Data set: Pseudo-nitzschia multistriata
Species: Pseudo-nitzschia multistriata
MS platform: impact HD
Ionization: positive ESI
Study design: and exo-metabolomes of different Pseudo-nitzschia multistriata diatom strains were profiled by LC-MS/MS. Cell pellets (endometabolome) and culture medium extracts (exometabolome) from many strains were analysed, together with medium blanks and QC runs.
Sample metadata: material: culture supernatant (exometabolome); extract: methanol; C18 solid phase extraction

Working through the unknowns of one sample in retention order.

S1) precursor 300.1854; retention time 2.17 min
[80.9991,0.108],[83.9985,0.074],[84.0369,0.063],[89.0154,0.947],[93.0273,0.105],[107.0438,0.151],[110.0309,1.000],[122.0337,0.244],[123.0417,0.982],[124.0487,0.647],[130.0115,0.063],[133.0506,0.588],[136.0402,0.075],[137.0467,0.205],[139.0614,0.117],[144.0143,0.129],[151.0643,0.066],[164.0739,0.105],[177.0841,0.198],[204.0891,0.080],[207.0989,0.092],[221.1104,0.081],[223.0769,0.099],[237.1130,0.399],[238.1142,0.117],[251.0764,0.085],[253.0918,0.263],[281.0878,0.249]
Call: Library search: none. No confident formula. Small ions: 139.0614 C5H7N4O+.

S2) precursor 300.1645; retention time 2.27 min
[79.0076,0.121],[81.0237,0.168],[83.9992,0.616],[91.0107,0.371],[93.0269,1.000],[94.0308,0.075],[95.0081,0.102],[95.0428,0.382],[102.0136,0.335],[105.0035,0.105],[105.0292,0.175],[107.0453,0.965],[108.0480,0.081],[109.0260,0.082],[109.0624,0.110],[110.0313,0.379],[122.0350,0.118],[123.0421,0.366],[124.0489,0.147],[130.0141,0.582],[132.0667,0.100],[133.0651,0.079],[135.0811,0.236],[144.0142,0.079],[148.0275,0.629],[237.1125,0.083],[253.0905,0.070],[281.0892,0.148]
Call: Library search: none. No confident formula.

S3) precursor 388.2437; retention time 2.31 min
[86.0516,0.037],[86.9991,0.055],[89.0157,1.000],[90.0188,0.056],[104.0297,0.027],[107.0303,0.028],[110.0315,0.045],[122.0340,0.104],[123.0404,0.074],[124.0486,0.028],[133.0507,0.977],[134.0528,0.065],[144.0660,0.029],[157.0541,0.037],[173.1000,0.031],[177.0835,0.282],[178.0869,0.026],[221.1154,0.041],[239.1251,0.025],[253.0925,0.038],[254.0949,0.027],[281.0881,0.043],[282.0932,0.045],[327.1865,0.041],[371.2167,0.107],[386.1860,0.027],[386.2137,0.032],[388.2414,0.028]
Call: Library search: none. No confident formula. Precursor loses NH3 to 371.2167. Small ions: 133.0507 C6H5N4+.

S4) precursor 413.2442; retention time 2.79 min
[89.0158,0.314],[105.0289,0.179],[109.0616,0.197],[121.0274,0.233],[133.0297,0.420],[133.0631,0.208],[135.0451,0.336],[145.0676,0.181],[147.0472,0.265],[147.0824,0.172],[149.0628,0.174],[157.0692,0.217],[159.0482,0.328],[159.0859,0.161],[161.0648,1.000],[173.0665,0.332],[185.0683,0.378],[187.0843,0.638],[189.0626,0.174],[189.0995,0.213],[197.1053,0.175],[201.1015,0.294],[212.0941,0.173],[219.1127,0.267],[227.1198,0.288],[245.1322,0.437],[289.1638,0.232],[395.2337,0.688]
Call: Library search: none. No confident formula. Precursor loses H2O to 395.2337.

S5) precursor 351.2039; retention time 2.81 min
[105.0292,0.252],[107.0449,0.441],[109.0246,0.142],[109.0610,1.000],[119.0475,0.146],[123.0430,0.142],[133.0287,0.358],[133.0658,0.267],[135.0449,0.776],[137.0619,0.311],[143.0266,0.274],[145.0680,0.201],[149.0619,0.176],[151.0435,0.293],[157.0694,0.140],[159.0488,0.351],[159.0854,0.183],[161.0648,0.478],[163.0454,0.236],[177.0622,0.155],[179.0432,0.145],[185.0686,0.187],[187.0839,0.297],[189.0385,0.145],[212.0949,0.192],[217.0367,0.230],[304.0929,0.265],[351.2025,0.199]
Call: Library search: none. No confident formula.

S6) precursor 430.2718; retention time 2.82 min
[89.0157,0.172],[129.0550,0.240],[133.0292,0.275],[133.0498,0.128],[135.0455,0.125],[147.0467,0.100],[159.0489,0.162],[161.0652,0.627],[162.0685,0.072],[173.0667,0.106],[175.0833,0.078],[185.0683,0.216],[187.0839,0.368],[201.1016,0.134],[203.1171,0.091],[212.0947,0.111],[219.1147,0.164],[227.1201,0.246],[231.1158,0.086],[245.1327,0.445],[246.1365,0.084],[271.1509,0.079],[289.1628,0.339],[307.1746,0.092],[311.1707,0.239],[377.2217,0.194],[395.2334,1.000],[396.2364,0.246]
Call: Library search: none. No confident formula. Precursor loses H2O + NH3 to 395.2334. Small ions: 133.0498 C5H9O4+, 129.0550 C6H9O3+.

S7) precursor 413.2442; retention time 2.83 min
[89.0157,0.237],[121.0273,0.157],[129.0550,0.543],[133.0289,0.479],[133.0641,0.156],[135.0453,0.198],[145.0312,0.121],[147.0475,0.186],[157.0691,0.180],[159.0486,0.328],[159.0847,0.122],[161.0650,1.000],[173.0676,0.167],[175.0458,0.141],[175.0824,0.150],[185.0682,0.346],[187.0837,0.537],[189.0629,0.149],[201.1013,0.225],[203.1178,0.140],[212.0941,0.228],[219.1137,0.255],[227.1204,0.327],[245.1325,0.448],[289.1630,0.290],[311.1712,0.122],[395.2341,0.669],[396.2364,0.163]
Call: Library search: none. No confident formula. Precursor loses H2O to 395.2341. Small ions: 129.0550 C6H9O3+.

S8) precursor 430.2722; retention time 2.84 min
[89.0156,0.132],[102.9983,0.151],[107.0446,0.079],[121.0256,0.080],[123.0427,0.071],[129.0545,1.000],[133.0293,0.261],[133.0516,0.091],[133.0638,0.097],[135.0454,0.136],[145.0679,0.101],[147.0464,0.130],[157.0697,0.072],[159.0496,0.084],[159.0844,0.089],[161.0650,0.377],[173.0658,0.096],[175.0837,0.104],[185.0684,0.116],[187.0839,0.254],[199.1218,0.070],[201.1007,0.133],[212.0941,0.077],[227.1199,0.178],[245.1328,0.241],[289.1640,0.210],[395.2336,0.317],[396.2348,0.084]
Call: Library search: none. No confident formula. Precursor loses H2O + NH3 to 395.2336. Small ions: 129.0545 C6H9O3+.

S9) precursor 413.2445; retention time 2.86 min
[89.0161,0.034],[105.0292,0.058] (C2H5N2O3+),[107.0451,0.044] (C2H7N2O3+),[109.0613,0.049] (C2H9N2O3+),[119.0463,0.044],[123.0433,0.054] (C7H7O2+),[129.0545,1.000] (C6H9O3+),[130.0581,0.104],[131.0501,0.034],[133.0291,0.135] (C8H5O2+),[133.0641,0.045] (C9H9O+),[135.0447,0.043] (C8H7O2+),[145.0311,0.030],[145.0667,0.045],[147.0459,0.033],[157.0679,0.044],[159.0489,0.054],[159.0837,0.036],[161.0648,0.107],[175.0818,0.028],[185.0690,0.042],[187.0833,0.043],[201.1005,0.035],[203.1181,0.032],[209.1040,0.031],[227.1205,0.063],[245.1323,0.039],[289.1621,0.047]
Call: Best ion formula, uncertain: C24H33N2O4+.

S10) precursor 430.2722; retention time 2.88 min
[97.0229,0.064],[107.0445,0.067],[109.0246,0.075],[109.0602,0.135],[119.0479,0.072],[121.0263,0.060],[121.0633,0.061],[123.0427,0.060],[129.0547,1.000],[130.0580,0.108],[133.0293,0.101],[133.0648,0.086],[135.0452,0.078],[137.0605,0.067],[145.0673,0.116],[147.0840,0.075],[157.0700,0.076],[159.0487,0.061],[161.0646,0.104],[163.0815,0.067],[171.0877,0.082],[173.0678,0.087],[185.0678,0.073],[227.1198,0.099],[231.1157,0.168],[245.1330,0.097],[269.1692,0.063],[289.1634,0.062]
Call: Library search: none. No confident formula. Small ions: 171.0877 C6H11N4O2+, 129.0547 C6H9O3+.

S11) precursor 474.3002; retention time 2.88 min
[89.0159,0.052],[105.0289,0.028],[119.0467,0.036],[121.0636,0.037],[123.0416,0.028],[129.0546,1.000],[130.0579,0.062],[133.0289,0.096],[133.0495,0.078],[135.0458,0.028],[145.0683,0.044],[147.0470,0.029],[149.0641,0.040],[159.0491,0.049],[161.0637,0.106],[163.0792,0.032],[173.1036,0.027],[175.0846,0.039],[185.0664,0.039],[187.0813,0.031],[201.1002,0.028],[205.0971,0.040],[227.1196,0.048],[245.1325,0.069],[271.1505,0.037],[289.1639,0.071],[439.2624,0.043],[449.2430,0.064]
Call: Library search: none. No confident formula. Small ions: 133.0495 C5H9O4+, 129.0546 C6H9O3+.

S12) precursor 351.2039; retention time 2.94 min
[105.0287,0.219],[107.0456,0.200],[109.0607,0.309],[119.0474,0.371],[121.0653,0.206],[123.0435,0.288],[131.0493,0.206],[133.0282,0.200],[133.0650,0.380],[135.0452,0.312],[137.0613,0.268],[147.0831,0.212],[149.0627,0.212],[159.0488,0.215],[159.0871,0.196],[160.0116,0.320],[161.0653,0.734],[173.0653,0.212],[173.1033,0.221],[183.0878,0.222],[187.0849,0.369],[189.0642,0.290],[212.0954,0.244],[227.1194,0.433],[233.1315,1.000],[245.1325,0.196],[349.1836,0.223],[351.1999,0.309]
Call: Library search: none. No confident formula. Small ions: 173.1033 C6H13N4O2+, 121.0653 C8H9O+.

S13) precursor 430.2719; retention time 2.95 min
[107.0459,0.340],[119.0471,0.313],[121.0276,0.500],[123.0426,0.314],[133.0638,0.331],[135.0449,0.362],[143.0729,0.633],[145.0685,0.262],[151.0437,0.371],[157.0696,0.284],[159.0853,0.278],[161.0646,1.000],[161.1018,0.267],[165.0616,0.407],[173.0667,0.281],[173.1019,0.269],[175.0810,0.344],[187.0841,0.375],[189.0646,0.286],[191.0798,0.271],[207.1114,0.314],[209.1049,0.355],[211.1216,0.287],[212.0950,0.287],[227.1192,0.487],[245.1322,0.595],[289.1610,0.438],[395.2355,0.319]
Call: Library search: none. No confident formula.

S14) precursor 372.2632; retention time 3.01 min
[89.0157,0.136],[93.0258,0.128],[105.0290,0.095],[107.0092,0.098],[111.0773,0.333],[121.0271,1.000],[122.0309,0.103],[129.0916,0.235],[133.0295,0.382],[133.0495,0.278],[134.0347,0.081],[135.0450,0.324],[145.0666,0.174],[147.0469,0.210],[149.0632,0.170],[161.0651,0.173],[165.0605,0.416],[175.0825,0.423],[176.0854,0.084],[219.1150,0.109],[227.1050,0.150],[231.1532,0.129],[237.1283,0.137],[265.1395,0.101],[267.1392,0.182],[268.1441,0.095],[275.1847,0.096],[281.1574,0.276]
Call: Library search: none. No confident formula. Small ions: 133.0495 C5H9O4+, 129.0916 C7H13O2+.

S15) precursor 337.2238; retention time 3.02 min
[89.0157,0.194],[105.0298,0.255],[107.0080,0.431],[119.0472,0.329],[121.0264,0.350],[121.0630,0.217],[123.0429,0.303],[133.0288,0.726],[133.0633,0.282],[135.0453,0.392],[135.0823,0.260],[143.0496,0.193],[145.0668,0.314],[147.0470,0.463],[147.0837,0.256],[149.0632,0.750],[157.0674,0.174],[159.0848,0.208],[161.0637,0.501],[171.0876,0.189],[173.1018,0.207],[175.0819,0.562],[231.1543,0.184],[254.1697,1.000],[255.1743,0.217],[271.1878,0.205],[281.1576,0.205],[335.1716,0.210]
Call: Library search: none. No confident formula. Small ions: 171.0876 C6H11N4O2+.

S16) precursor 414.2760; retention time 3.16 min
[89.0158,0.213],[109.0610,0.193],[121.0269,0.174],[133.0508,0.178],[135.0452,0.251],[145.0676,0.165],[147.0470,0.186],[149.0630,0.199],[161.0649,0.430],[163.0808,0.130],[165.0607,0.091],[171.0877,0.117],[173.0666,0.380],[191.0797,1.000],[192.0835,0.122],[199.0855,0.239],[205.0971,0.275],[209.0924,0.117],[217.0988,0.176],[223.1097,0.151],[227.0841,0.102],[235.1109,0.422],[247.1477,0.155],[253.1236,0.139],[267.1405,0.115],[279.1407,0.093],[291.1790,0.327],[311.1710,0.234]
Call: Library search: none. No confident formula. Small ions: 171.0877 C6H11N4O2+, 133.0508 C6H5N4+.

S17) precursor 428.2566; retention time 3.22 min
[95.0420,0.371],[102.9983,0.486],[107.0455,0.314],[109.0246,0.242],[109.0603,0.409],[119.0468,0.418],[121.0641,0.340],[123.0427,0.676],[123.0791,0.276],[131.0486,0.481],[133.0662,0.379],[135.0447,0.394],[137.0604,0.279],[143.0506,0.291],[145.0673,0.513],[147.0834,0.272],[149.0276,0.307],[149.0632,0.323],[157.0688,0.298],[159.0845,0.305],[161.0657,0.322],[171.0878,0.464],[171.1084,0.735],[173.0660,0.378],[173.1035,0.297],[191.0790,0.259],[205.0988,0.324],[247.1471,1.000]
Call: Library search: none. No confident formula. Small ions: 173.1035 C6H13N4O2+, 171.0878 C6H11N4O2+.

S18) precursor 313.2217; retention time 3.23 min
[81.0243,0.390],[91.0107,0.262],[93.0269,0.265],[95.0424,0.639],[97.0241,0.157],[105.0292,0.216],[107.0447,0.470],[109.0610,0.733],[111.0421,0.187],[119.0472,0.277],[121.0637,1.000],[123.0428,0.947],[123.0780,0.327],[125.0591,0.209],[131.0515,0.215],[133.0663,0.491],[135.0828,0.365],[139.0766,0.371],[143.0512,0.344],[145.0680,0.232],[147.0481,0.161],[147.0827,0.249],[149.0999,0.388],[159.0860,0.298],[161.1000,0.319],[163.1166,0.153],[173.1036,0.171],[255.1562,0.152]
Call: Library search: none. No confident formula. Small ions: 173.1036 C6H13N4O2+.

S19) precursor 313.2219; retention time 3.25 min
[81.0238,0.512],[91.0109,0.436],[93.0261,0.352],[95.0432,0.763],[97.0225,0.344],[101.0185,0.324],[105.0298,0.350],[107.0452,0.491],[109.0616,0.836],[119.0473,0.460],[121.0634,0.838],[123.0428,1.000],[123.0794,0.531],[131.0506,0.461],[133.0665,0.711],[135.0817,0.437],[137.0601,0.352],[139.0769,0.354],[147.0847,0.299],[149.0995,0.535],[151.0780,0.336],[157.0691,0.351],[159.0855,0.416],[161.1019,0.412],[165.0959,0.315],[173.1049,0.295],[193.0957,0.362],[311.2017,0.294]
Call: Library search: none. No confident formula.
